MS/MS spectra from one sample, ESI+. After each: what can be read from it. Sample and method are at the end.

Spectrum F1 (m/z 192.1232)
**+++ (> 40 %)** 192.123 [precursor] 128.019 118.086 [C5H12NO2+] 174.113 [C8H16NO3+] 98.060 [C5H8NO+]
**++ (10–40 %)** 88.076 [C4H10NO+] 160.097 [C7H14NO3+] 146.030 142.086 [C7H12NO2+] 112.076 [C6H10NO+] 99.044 [C5H7O2+] 100.024 86.060 [C4H8NO+] 102.055 [C4H8NO2+]
Call: Likely formula C8H17NO4 ([M+H]+, ion C8H18NO4+). Estimated probability 0.94. It comes off at 41 s.

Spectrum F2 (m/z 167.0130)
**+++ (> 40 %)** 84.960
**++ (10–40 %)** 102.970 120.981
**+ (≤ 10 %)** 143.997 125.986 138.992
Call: Reads as inorganic or metal-containing ion. Estimated probability 0.80. It comes off at 44 s.

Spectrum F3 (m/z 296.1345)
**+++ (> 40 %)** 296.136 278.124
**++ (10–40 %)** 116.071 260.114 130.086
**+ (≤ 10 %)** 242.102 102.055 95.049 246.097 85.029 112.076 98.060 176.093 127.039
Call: Mass differences fit H2O to 278.124, 2 H2O to 260.114, 3 H2O to 242.102, C6H12O6 to 116.071. Tentative formulas, best first: C11H22NO8+ 0.88; C12H26NO3S2+ 0.08. Top candidate: [M+H]+ of C11H21NO8. Assuming C11H22NO8+: fragment formulas: 278.124 C11H20NO7+, 260.114 C11H18NO6+, 246.097 C10H16NO6+, 242.102 C11H16NO5+, 176.093 C7H14NO4+, 130.086 C6H12NO2+, 127.039 C6H7O3+, 116.071 C5H10NO2+, 112.076 C6H10NO+, 102.055 C4H8NO2+, 98.060 C5H8NO+, 95.049 C6H7O+, 85.029 C4H5O2+. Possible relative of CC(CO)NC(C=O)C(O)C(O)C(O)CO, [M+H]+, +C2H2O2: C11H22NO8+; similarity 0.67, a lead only. It comes off at 45 s.

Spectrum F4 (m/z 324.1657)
**+++ (> 40 %)** 324.166 [precursor]
**++ (10–40 %)** 306.155 [C13H24NO7+] 130.087 [C6H12NO2+] 160.097 [C7H14NO3+] 144.102 [C7H14NO2+] 292.140 112.051 87.044 [C4H7O2+] 88.076 [C4H10NO+]
**+ (≤ 10 %)** 98.060 [C5H8NO+] 288.144 [C13H22NO6+] 274.130 204.123 [C9H18NO4+] 84.045 [C4H6NO+]
Call: Likely formula C13H25NO8 ([M+H]+, ion C13H26NO8+). Estimated probability 0.88. It comes off at 47 s.

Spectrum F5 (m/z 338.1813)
**+++ (> 40 %)** 338.182 [precursor]
**++ (10–40 %)** 174.113 [C8H16NO3+] 86.097 [C5H12N+] 320.171 [C14H26NO7+]
**+ (≤ 10 %)** 160.097 [C7H14NO3+] 88.076 [C4H10NO+] 85.029 [C4H5O2+] 118.087 [C5H12NO2+] 98.060 [C5H8NO+] 115.039 [C5H7O3+] 130.086 [C6H12NO2+] 132.102 [C6H14NO2+] 83.050 [C5H7O+] 275.123
Call: Likely formula C14H27NO8 ([M+H]+, ion C14H28NO8+). Estimated probability 0.73. It comes off at 48 s.

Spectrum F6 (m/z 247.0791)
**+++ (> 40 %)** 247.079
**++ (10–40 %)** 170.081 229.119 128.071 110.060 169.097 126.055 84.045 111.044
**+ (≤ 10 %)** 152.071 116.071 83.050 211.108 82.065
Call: Best ion formula, uncertain: C8H16NaO7+. A better scan would help confirm this. It comes off at 49 s.

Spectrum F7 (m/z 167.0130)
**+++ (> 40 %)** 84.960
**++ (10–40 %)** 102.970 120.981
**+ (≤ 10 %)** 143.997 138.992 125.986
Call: Reads as inorganic or metal-containing ion. Estimated probability 0.80. It comes off at 50 s.

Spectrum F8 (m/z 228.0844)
**+++ (> 40 %)** 228.085 [precursor]
**++ (10–40 %)** 187.058 [C6H12NaO5+] 210.074 [C8H13NNaO4+]
**+ (≤ 10 %)** 112.051 148.018 130.008 190.953 210.113 172.943 164.071 110.060 [C6H8NO+] 83.049 [C5H7O+] 96.044 [C5H6NO+] 85.029 [C4H5O2+]
Call: Likely formula C8H15NO5 ([M+Na]+, ion C8H15NNaO5+). A better scan would help confirm this. Estimated probability 0.82. It comes off at 51 s.

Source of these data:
Source given for the study: environmental samples
Mass spectrometer: Q Exactive
Extract: solid phase extraction (PPL), methanol
Material: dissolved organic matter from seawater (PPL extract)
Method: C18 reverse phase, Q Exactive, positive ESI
Project: Lab ETNP 2017 and 2018
